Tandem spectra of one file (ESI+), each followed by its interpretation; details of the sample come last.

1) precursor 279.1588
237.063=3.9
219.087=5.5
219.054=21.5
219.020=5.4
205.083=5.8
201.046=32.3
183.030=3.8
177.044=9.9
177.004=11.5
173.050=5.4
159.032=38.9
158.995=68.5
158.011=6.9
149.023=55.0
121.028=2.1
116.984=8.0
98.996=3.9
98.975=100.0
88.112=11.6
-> Reads as calcium adduct ion (CaC10H27N2O4+). It comes off at 664 s.

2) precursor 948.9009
948.892=100.0 C60H118NO6+ precursor
888.736=2.5
678.492=1.3
635.497=2.3
580.537=14.3
579.535=8.7 C37H71O4+
100.113=6.1
-> Ion formula probably C60H118NO6+. It comes off at 657 s.

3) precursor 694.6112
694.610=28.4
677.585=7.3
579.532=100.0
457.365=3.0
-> Ranked ion formulas (unconfirmed): C46H80NO3+ (score 0.75, explains 90%); C41H80N3O5+ (score 0.22, explains 90%). If right, neutral C46H76O3, [M+NH4]+. It comes off at 612 s.

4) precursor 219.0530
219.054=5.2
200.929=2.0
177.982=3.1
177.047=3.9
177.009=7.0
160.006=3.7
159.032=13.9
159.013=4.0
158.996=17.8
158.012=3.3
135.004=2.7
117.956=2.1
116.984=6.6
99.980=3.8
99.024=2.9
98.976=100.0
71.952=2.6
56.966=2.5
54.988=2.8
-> Reads as metal adduct ion. It comes off at 680 s.

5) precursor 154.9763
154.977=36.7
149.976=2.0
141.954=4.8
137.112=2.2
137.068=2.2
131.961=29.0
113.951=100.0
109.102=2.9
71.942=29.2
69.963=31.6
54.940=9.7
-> Reads as inorganic or metal-containing ion. It comes off at 685 s.

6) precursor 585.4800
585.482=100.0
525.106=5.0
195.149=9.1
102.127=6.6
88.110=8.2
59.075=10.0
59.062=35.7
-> Ion formula probably C33H65N2O6+. This ion alone may not settle the call. It comes off at 671 s.

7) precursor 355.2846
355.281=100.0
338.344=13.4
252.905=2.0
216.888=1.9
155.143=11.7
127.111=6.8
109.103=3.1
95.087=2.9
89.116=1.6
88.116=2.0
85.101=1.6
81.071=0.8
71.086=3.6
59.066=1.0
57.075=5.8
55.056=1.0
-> Low-mass fragments fit 109.103 C8H13+, 85.101 C6H13+, 81.071 C6H9+, 71.086 C5H11+, 55.056 C4H7+. It comes off at 669 s.

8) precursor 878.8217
878.817=100.0 C55H108NO6+ precursor
871.772=65.9
861.857=1.5
861.711=2.0
861.680=4.0
843.713=3.5
818.553=7.5
781.512=3.3
607.565=8.2 C39H75O4+
605.552=26.1 C39H73O4+
601.548=3.6
601.512=12.5
591.515=2.5
579.538=51.2 C37H71O4+
577.555=2.0
577.520=34.9 C37H69O4+
551.505=2.0
549.500=1.6
488.394=10.6 C27H54NO6+
391.288=4.9
327.253=9.1 C19H35O4+
265.256=1.7
149.023=2.3
-> Ion formula C55H108NO6+; adduct and structure open. It comes off at 654 s.

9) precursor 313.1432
313.145=37.1 C19H21O4+ precursor
289.953=10.2
271.941=17.9
226.986=15.1
205.085=25.8 C12H13O3+
149.022=100.0 C8H5O3+
121.025=4.4
98.974=11.9
91.056=89.6 C7H7+
65.046=3.2
-> [M+H]+ of C19H20O4; probably Benzyl butyl phthalate, CCCCOC(=O)c1ccccc1C(=O)OCc1ccccc1 or a near isomer. It comes off at 597 s.
Chance of each structure for C19H20O4 [M+H]+: Benzyl butyl phthalate, CCCCOC(=O)c1ccccc1C(=O)OCc1ccccc1 (44%) | none of these (56%)

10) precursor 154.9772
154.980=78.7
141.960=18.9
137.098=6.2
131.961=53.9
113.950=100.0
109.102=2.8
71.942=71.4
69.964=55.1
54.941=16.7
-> Reads as inorganic or metal-containing ion. It comes off at 664 s.

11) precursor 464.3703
464.374=70.0 C28H50NO4+ precursor
447.409=7.7
447.342=17.4
447.144=7.7
447.114=27.6
447.095=6.8
447.081=3.9
431.088=34.2
429.094=6.6
404.277=7.4
403.991=7.4
382.305=30.0
362.021=4.8
360.038=5.2
343.021=13.1
343.008=16.1
341.018=11.0
340.998=3.4
326.983=3.3
275.899=6.1
274.941=3.0
274.028=2.7
222.968=5.5
207.087=5.3
207.032=5.3
171.138=13.2 C10H19O2+
149.036=3.4
149.025=15.9 C8H5O3+
117.077=4.0
88.112=20.4 C5H14N+
74.098=100.0 C4H12N+
-> Ion formula probably C28H50NO4+. This scan alone may not settle the call. It comes off at 681 s.

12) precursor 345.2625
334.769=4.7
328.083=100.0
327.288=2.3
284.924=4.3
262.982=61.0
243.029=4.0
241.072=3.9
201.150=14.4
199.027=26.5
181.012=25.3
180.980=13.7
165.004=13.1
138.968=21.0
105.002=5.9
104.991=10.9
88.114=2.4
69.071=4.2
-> Ion formula probably C19H37O5+. Some main peaks are unassigned, so the spectrum may be mixed. It comes off at 597 s.

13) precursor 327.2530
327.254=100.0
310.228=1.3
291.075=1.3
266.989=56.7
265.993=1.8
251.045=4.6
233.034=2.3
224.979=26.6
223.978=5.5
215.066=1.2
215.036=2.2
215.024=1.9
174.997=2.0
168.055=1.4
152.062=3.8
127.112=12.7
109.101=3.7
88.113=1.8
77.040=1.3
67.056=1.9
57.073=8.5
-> Ion formula probably C19H35O4+. The call may need more than this one scan. It comes off at 647 s.

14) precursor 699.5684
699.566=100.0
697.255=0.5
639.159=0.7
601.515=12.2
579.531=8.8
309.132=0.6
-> Ranked ion formulas (unconfirmed): C41H80O6P+ (score 0.37, explains 82%). It comes off at 610 s.

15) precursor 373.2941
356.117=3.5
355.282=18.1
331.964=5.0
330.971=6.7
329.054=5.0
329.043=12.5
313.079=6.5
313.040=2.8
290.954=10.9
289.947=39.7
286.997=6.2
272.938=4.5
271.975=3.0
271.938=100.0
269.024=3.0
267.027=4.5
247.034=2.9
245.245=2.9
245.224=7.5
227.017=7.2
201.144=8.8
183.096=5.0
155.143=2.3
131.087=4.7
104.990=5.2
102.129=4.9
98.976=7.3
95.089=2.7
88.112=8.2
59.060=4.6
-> Ion formula probably C21H41O5+. Some main peaks are unassigned, so the spectrum may be mixed. It comes off at 677 s.

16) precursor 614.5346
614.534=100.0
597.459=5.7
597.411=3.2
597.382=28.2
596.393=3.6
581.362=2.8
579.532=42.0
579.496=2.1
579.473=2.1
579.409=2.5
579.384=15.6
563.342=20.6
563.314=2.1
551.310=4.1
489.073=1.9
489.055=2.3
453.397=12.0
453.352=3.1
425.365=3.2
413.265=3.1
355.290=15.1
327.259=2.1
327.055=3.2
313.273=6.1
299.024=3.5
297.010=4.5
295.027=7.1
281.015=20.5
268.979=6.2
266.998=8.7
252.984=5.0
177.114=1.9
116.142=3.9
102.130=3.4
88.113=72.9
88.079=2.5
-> Low-mass fragments fit 116.142 C7H18N+, 88.113 C5H14N+. It comes off at 676 s.

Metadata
Source: Homo sapiens
Study design: Human vitreous was collected during surgery from patients with different eye diseases and profiled for amino acids and lipids. The design compares diagnosis groups: epiretinal membrane, proliferative diabetic retinopathy and retinal detachment. No treatments were applied.
Clinical group: retinal detachment
Material: vitreous body
Method: positive mode
Data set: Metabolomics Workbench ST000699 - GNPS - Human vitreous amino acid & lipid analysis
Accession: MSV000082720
